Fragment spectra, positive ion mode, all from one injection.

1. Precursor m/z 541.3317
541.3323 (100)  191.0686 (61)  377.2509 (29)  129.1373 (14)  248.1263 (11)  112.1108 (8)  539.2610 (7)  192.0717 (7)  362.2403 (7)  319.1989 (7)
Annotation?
Likely formula C30H44N4O5 ([M+H]+, ion C30H45N4O5+). Retention 169 s.

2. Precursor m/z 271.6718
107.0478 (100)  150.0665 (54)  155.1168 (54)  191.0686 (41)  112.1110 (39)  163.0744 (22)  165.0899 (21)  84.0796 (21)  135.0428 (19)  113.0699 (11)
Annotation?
No annotation. Retention 170 s.

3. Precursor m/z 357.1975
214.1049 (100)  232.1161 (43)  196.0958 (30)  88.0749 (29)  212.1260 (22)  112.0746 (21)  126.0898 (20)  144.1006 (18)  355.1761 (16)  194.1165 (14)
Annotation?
Small ions: 88.0749 C4H10NO+. Retention 175 s.

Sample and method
Organism: Homo sapiens
Instrument: impact
Method: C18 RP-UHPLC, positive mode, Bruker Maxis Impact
Material: Urine
Project: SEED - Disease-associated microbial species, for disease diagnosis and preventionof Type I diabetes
